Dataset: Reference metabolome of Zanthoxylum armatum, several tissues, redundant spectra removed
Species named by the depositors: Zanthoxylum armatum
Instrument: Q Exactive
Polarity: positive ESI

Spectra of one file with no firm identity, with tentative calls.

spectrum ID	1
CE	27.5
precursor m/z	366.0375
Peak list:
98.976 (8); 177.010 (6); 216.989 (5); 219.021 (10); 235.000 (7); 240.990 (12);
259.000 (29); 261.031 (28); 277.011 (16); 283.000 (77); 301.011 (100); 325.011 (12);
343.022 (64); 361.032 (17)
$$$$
Likely metal adduct ion. Estimated probability 0.53.

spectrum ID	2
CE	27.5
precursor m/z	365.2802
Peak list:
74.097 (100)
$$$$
Ion formula probably C21H37N2O3+. Estimated probability 0.89.
Peak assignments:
- 74.097: C4H12N+

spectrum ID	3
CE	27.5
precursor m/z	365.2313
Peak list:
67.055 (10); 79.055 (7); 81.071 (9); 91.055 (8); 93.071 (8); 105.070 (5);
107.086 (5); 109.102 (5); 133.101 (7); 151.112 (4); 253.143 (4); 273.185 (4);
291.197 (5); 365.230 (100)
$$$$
Fragments with one fitting formula: 151.112 C10H15O+, 133.101 C10H13+, 109.102 C8H13+, 107.086 C8H11+, 105.070 C8H9+, 93.071 C7H9+, 91.055 C7H7+. Possible markers: 91.055 (benzyl or tropylium).

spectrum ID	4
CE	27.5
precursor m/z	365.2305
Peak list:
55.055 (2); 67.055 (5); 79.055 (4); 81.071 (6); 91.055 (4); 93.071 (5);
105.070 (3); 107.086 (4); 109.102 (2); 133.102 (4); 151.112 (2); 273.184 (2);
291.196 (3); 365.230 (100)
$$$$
Fragments with one fitting formula: 133.102 C10H13+, 109.102 C8H13+, 107.086 C8H11+, 105.070 C8H9+, 93.071 C7H9+, 91.055 C7H7+, 79.055 C6H7+. Possible markers: 91.055 (benzyl or tropylium).

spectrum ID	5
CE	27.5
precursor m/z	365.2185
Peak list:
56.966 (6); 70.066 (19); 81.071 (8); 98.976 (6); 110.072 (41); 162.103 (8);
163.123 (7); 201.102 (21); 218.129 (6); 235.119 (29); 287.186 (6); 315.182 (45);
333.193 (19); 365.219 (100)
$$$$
Ranked ion formulas (unconfirmed): C18H29N4O4+ (score 0.38, explains 71%). Precursor loses CH4O to 333.193. Fragments with one fitting formula: 163.123 C10H15N2+, 162.103 C9H12N3+, 110.072 C5H8N3+. Possible markers: 110.072 (histidine immonium).

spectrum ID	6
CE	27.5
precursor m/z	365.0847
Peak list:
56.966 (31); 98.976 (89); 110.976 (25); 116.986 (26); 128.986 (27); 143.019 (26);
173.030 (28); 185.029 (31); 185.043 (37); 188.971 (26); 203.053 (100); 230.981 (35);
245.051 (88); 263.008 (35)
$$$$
No confident match or formula.

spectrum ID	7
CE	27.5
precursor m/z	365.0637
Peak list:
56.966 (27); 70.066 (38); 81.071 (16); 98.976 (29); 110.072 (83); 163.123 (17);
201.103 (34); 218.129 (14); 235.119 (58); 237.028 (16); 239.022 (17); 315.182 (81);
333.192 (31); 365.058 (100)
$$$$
Fragments with one fitting formula: 163.123 C10H15N2+, 110.072 C5H8N3+, 81.071 C6H9+. Possible markers: 110.072 (histidine immonium).

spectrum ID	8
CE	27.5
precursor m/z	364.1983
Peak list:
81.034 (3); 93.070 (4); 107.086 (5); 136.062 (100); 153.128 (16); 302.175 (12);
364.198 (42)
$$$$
Ion formula probably C17H26N5O4+. Estimated probability 0.66.
Peak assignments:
- 93.070: C7H9+
- 107.086: C8H11+
- 136.062: C5H6N5+
- 153.128: C10H17O+
- 302.175: C16H22N4O2+•
- 364.198: precursor

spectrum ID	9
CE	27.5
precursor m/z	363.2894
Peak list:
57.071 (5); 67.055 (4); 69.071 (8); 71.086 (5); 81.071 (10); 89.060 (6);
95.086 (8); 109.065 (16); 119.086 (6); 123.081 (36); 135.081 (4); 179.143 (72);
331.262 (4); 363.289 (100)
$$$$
[M+H]+ of C23H38O3; a weak lead is methyl 11-(3,4-dimethyl-5-pentylfuran-2-yl)undec-10-enoate, CCCCCc1oc(C=CCCCCCCCCC(=O)OC)c(C)c1C or something close to it. Likely class: Fatty Acyls. Estimated probability 0.57.
Peak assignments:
- 57.071: C4H9+
- 67.055: C5H7+
- 69.071: C5H9+
- 71.086: C5H11+
- 81.071: C6H9+
- 95.086: C7H11+
- 109.065: C7H9O+
- 119.086: C9H11+
- 123.081: C8H11O+
- 135.081: C9H11O+
- 179.143: C12H19O+
- 363.289: precursor
Possible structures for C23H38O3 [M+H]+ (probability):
- methyl 11-(3,4-dimethyl-5-pentylfuran-2-yl)undec-10-enoate, CCCCCc1oc(C=CCCCCCCCCC(=O)OC)c(C)c1C: 57%
- none of these: 43%

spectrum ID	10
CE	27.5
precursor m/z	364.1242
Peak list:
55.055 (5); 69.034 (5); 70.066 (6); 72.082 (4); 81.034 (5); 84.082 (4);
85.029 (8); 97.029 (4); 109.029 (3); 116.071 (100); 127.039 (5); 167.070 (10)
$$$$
Likely formula C14H21NO10 ([M+H]+, ion C14H22NO10+). Estimated probability 0.82.
Peak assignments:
- 55.055: C4H7+
- 69.034: C4H5O+
- 70.066: C4H8N+
- 72.082: C4H10N+
- 81.034: C5H5O+
- 84.082: C5H10N+
- 85.029: C4H5O2+
- 97.029: C5H5O2+
- 116.071: C5H10NO2+
- 127.039: C6H7O3+
- 167.070: C9H11O3+

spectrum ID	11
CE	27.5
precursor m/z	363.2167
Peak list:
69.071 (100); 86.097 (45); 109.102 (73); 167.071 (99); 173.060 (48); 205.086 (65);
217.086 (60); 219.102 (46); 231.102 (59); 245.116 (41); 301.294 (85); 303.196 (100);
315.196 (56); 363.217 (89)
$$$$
Precursor loses C2H4O2 to 303.196. Fragments with one fitting formula: 109.102 C8H13+, 86.097 C5H12N+. Possible markers: 86.097 (leucine or isoleucine immonium).

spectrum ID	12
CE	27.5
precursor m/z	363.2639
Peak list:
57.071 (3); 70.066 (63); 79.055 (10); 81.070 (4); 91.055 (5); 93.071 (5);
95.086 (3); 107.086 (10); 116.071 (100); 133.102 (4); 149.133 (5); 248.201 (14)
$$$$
Likely formula C21H34N2O3 ([M+H]+, ion C21H35N2O3+). Likely class: Carboxylic acids and derivatives. Estimated probability 0.74.
Peak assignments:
- 70.066: C4H8N+
- 79.055: C6H7+
- 81.070: C6H9+
- 91.055: C7H7+
- 93.071: C7H9+
- 107.086: C8H11+
- 116.071: C5H10NO2+
- 133.102: C10H13+
- 149.133: C11H17+
- 248.201: C16H26NO+

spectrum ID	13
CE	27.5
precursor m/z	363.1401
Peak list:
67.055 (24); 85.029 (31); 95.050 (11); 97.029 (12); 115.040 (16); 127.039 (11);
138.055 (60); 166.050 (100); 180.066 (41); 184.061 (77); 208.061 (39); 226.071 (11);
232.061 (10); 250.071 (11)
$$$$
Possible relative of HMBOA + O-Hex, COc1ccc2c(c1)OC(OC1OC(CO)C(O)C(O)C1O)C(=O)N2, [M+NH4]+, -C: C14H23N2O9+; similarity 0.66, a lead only. Ranked ion formulas (unconfirmed): C14H23N2O9+ (score 0.77, explains 85%). If right, neutral C14H22N2O9, [M+H]+. Assuming C14H23N2O9+: assigned ions: 250.071 C12H12NO5+, 232.061 C12H10NO4+, 226.071 C10H12NO5+, 184.061 C8H10NO4+, 180.066 C9H10NO3+, 166.050 C8H8NO3+, 138.055 C7H8NO2+, 127.039 C6H7O3+, 115.040 C5H7O3+, 97.029 C5H5O2+, 95.050 C6H7O+, 85.029 C4H5O2+, 67.055 C5H7+.

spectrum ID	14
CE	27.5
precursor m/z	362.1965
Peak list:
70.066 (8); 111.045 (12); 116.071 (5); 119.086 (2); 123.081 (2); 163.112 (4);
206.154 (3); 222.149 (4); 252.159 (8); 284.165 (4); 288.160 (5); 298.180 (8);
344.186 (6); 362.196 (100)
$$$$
Likely formula C20H27NO5 ([M+H]+, ion C20H28NO5+). Estimated probability 0.78.
Peak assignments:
- 70.066: C4H8N+
- 111.045: C6H7O2+
- 116.071: C5H10NO2+
- 119.086: C9H11+
- 123.081: C8H11O+
- 163.112: C11H15O+
- 206.154: C13H20NO+
- 222.149: C13H20NO2+
- 284.165: C18H22NO2+
- 288.160: C17H22NO3+
- 298.180: C19H24NO2+
- 344.186: C20H26NO4+
- 362.196: precursor

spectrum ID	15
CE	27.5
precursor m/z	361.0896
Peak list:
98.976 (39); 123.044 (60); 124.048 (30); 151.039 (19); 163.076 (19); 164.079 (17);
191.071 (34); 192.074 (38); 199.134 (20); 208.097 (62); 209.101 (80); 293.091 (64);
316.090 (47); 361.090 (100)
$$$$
Fragments with one fitting formula: 123.044 C7H7O2+.

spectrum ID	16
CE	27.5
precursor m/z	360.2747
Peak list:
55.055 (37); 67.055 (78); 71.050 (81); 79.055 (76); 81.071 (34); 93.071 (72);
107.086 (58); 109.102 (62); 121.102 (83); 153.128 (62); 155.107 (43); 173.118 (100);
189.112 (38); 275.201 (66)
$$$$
Likely formula C19H34O5 ([M+NH4]+, ion C19H38NO5+). Estimated probability 0.82.
Peak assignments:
- 55.055: C4H7+
- 67.055: C5H7+
- 71.050: C4H7O+
- 79.055: C6H7+
- 81.071: C6H9+
- 93.071: C7H9+
- 107.086: C8H11+
- 109.102: C8H13+
- 121.102: C9H13+
- 153.128: C10H17O+
- 155.107: C9H15O2+
- 173.118: C9H17O3+
- 189.112: C9H17O4+
- 275.201: C18H27O2+

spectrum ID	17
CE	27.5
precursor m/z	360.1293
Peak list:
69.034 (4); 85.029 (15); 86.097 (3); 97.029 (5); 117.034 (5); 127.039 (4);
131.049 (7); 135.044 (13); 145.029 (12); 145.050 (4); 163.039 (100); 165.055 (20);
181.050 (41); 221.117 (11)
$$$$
Likely Glucocaffeic acid, O=C(O)C=Cc1ccc(OC2OC(CO)C(O)C(O)C2O)c(O)c1 or a close isomer (C15H18O9, [M+NH4]+). Likely class: Organooxygen compounds. Estimated probability 0.89.
Peak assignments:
- 69.034: C4H5O+
- 85.029: C4H5O2+
- 97.029: C5H5O2+
- 117.034: C8H5O+
- 127.039: C6H7O3+
- 131.049: C9H7O+
- 135.044: C8H7O2+
- 145.029: C9H5O2+
- 145.050: C6H9O4+
- 163.039: C9H7O3+
- 165.055: C9H9O3+
- 181.050: C9H9O4+
- 221.117: C13H17O3+
Possible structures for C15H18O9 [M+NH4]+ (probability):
- Glucocaffeic acid, O=C(O)C=Cc1ccc(OC2OC(CO)C(O)C(O)C2O)c(O)c1: 22%
- Caffeic acid 3-glucoside, O=C(O)C=Cc1ccc(O)c(OC2OC(CO)C(O)C(O)C2O)c1: 21%
- Caffeic acid hexoside, O=C(C=Cc1ccc(O)c(O)c1)OC1OC(CO)C(O)C(O)C1O: 11%
- none of these: 46%

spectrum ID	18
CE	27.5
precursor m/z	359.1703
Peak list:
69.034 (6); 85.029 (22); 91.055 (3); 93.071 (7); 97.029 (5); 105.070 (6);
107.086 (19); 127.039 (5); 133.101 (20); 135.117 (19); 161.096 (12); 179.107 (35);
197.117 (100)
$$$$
[M+H]+ of C17H26O8; a weak lead is CC1(C)CC(OC2OC(CO)C(O)C(O)C2O)CC2(C)OC(=O)C=C12 or something close to it. Likely class: Organooxygen compounds. Estimated probability 0.61.
Peak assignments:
- 69.034: C4H5O+
- 85.029: C4H5O2+
- 93.071: C7H9+
- 97.029: C5H5O2+
- 105.070: C8H9+
- 107.086: C8H11+
- 127.039: C6H7O3+
- 133.101: C10H13+
- 135.117: C10H15+
- 161.096: C11H13O+
- 179.107: C11H15O2+
- 197.117: C11H17O3+
Possible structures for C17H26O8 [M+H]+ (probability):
- CC1(C)CC(OC2OC(CO)C(O)C(O)C2O)CC2(C)OC(=O)C=C12: 61%
- none of these: 39%

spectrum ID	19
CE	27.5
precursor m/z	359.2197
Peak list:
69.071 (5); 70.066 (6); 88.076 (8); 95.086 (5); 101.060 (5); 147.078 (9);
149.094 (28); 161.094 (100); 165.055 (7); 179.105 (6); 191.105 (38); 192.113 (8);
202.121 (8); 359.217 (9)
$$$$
Ion formula probably C20H32NaO4+. Estimated probability 0.80.
Peak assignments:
- 69.071: C5H9+
- 95.086: C7H11+
- 101.060: C5H9O2+
- 147.078: C8H12NaO+
- 149.094: C8H14NaO+
- 161.094: C9H14NaO+
- 165.055: C9H9O3+
- 179.105: C9H16NaO2+
- 191.105: C10H16NaO2+
- 359.217: precursor

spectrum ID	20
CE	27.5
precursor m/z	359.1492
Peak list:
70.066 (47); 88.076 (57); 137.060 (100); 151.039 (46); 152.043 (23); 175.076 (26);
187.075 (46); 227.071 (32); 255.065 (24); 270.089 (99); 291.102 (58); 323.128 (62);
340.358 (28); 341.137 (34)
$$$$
Precursor loses 2 H2O to 323.128. Fragments with one fitting formula: 88.076 C4H10NO+.

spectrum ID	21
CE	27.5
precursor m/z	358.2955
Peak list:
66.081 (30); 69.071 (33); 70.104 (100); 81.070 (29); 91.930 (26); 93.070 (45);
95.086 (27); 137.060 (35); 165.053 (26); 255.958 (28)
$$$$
Ion formula probably C20H40NO4+.

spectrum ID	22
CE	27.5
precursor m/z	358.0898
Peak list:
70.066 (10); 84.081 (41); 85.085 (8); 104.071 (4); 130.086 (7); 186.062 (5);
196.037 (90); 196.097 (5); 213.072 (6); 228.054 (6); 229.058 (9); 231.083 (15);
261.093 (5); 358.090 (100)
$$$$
Precursor loses C6H10O5 to 196.037. Fragments with one fitting formula: 130.086 C6H12NO2+, 84.081 C5H10N+. Possible markers: 84.081 (lysine or pipecolate immonium).

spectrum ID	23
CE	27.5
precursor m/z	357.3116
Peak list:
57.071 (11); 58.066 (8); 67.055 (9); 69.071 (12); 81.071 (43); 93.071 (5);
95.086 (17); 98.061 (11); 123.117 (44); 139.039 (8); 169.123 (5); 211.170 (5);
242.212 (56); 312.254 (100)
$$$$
Ion formula probably C20H41N2O3+. Estimated probability 0.86.
Peak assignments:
- 57.071: C4H9+
- 58.066: C3H8N+
- 67.055: C5H7+
- 69.071: C5H9+
- 81.071: C6H9+
- 93.071: C7H9+
- 95.086: C7H11+
- 98.061: C5H8NO+
- 123.117: C9H15+
- 139.039: C7H7O3+
- 169.123: C10H17O2+
- 211.170: C13H23O2+
- 242.212: C14H28NO2+
- 312.254: C18H34NO3+

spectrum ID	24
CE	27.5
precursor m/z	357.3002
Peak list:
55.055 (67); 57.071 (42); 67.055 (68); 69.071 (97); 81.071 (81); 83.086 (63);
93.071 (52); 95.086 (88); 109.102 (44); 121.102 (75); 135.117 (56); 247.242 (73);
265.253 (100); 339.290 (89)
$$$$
Tentatively the lipid MG 18:1 (C21H40O4, [M+H]+). Estimated probability 0.50.
Peak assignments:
- 55.055: C4H7+
- 57.071: C4H9+
- 67.055: C5H7+
- 69.071: C5H9+
- 81.071: C6H9+
- 83.086: C6H11+
- 93.071: C7H9+
- 95.086: C7H11+
- 109.102: C8H13+
- 121.102: C9H13+
- 135.117: C10H15+
- 247.242: C18H31+
- 265.253: C18H33O+
- 339.290: C21H39O3+

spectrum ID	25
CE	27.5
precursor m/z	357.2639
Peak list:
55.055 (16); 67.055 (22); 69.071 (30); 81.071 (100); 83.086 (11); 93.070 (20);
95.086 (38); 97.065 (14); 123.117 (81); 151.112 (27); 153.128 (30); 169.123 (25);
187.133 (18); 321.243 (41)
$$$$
Likely formula C20H36O5 ([M+H]+, ion C20H37O5+). Estimated probability 0.72.
Peak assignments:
- 55.055: C4H7+
- 67.055: C5H7+
- 69.071: C5H9+
- 81.071: C6H9+
- 83.086: C6H11+
- 93.070: C7H9+
- 95.086: C7H11+
- 97.065: C6H9O+
- 123.117: C9H15+
- 151.112: C10H15O+
- 153.128: C10H17O+
- 169.123: C10H17O2+
- 187.133: C10H19O3+
- 321.243: C20H33O3+

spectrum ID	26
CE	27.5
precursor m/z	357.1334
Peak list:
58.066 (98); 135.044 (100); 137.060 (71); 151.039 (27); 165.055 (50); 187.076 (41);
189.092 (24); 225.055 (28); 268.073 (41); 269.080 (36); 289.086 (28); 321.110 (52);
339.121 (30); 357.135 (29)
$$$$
Likely formula C20H20O6 ([M+H]+, ion C20H21O6+). Estimated probability 0.87.
Peak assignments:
- 135.044: C8H7O2+
- 137.060: C8H9O2+
- 151.039: C8H7O3+
- 165.055: C9H9O3+
- 187.076: C12H11O2+
- 189.092: C12H13O2+
- 225.055: C14H9O3+
- 268.073: C16H12O4+•
- 289.086: C19H13O3+
- 357.135: precursor
Possible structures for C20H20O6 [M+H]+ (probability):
- Pluviatilol, COc1cc(C2OCC3C(c4ccc5c(c4)OCO5)OCC23)ccc1O: 36%
- Pluviatolide, COc1cc(CC2C(=O)OCC2Cc2ccc3c(c2)OCO3)ccc1O: 8%
- Haplomyrfolin, COc1cc(CC2COC(=O)C2Cc2ccc3c(c2)OCO3)ccc1O: 5%
- COc1cc(O)ccc1C1OCC2C(c3ccc4c(c3)OCO4)OCC12: 4%
- none of these: 47%

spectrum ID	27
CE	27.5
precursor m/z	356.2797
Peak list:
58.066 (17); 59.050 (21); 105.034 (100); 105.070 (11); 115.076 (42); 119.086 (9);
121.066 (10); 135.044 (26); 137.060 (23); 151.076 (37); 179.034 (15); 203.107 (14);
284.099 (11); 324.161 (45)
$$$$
Ion formula probably C20H38NO4+. Estimated probability 0.86.
Peak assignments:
- 58.066: C3H8N+
- 59.050: C3H7O+
- 105.034: C7H5O+
- 105.070: C8H9+
- 115.076: C6H11O2+
- 119.086: C9H11+
- 121.066: C8H9O+
- 135.044: C8H7O2+
- 137.060: C8H9O2+
- 151.076: C9H11O2+

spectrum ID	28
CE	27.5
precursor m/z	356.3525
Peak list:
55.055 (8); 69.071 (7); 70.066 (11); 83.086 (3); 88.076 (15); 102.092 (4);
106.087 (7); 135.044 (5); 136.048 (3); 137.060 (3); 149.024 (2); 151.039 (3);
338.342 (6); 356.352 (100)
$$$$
[M+H]+ of C22H45NO2; a weak lead is n-oleyldiethanolamine, CCCCCCCCC=CCCCCCCCCN(CCO)CCO or something close to it. Estimated probability 0.70.
Peak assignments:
- 55.055: C4H7+
- 69.071: C5H9+
- 70.066: C4H8N+
- 83.086: C6H11+
- 88.076: C4H10NO+
- 102.092: C5H12NO+
- 106.087: C4H12NO2+
- 338.342: C22H44NO+
- 356.352: precursor
Possible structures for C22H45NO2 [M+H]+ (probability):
- n-oleyldiethanolamine, CCCCCCCCC=CCCCCCCCCN(CCO)CCO: 70%
- none of these: 30%

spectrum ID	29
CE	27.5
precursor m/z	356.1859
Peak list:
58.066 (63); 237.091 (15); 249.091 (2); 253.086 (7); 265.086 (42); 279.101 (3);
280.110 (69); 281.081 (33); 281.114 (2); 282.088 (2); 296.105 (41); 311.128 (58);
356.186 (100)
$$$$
[M]+ of C21H26NO4; a weak lead is COc1cc2c(cc1OC)-c1c(O)c(OC)cc3c1C(C2)[N+](C)(C)CC3 or something close to it. Likely class: Aporphines. Estimated probability 0.52.
Peak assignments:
- 58.066: C3H8N+
- 237.091: C16H13O2+
- 253.086: C16H13O3+
- 279.101: C18H15O3+
- 280.110: C18H16O3+•
- 296.105: C18H16O4+•
- 311.128: C19H19O4+
- 356.186: precursor
Possible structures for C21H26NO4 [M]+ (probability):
- Xanthoplanine, COc1cc2c(cc1O)CC1c3c(cc(OC)c(OC)c3-2)CC[N+]1(C)C: 21%
- Menisperine, COc1ccc2c(c1O)-c1c(OC)c(OC)cc3c1C(C2)[N+](C)(C)CC3: 16%
- COc1cc2c(cc1OC)-c1c(O)c(OC)cc3c1C(C2)[N+](C)(C)CC3: 6%
- N-Methylcorydine, COc1cc2c3c(c1O)-c1c(ccc(OC)c1OC)CC3[N+](C)(C)CC2: 6%
- COc1ccc2c(c1O)-c1c(OC)c(OC)cc3c1C(C2)C[N+](C)(C)C3: 3%
- none of these: 48%
